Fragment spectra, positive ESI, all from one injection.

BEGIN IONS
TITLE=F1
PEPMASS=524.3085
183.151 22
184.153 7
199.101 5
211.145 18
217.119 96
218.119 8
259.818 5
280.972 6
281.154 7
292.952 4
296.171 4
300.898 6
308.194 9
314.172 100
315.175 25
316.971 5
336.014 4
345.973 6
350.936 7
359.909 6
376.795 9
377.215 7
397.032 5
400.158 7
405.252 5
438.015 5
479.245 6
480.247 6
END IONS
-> Ion formula C25H42N5O7+; adduct and structure open. This scan alone may not settle the call. Eluted at 2.5 min.

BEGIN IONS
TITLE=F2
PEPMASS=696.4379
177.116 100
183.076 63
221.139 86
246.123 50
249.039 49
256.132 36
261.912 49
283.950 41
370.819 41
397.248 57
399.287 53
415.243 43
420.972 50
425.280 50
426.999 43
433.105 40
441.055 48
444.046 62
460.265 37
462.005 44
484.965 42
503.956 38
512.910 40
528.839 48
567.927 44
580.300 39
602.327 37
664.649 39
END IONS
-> Ion formula probably C30H66NO16+. This scan alone may not settle the call. Some main peaks are unassigned, so the spectrum may be mixed. Eluted at 3.5 min.

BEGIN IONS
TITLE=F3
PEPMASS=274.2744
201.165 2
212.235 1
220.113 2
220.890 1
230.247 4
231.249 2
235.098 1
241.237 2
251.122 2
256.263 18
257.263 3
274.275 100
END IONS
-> Likely formula C16H35NO2 ([M+H]+, ion C16H36NO2+). This scan alone may not settle the call. Confidence 0.83. Eluted at 5.3 min.
Assigned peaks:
  230.247 C14H32NO+ loss of C2H4O
  256.263 C16H34NO+ loss of H2O
  274.275 precursor
Candidates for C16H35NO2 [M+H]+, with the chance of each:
  0.16 Lauryldiethanolamine, CCCCCCCCCCCCN(CCO)CCO
  0.84 other

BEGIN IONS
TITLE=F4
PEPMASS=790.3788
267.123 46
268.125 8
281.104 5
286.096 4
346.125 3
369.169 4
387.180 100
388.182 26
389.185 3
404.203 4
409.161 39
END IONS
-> Ion formula probably C44H56NO12+. Another ion of the same compound would help confirm this. Confidence 0.64. Eluted at 5.3 min.
Assigned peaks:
  267.123 C14H19O5+
  369.169 C22H25O5+
  387.180 C22H27O6+

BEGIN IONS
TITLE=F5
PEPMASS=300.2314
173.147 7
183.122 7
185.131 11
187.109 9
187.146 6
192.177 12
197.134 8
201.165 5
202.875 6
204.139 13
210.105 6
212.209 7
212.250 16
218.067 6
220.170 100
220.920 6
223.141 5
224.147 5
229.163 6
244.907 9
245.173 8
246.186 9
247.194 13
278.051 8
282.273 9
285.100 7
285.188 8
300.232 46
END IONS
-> Ion formula probably C20H30NO+. Confidence 0.55. Eluted at 6.5 min.
Assigned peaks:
  201.165 C15H21+ loss of C5H9NO
  204.139 C13H18NO+ loss of C7H12
  220.170 C14H22NO+ loss of C6H8
  246.186 C16H24NO+ loss of C4H6
  247.194 C16H25NO+•
  300.232 precursor

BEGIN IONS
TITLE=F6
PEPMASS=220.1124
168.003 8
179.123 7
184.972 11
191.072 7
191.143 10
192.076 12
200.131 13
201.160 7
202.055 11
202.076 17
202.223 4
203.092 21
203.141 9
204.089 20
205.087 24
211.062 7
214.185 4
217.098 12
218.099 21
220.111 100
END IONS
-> Ion formula probably C16H14N+. This scan alone may not settle the call. Eluted at 6.7 min.

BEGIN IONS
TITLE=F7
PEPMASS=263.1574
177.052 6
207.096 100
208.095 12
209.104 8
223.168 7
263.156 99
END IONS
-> Neutral losses: C4H8 to 207.096. Ranked ion formulas (unconfirmed): C15H23N2S+ 0.36. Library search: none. Eluted at 6.9 min.

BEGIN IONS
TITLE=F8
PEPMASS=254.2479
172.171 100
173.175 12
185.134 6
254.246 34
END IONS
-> Ion formula C16H32NO+; adduct and structure open. This scan alone may not settle the call. Eluted at 7.1 min.

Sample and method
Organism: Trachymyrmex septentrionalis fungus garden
Mass spectrometer: maXis
Study design: Fungus garden samples from the ant Trachymyrmex septentrionalis were collected at several sites and extracted for untargeted LC-MS/MS. The data serve as a test set for the Network Annotation Propagation tool, with no experimental comparison.
Method: C18 reversed phase, ESI, maXis Q-TOF
Material: fungus garden
Extract: dichloromethane/methanol
Project: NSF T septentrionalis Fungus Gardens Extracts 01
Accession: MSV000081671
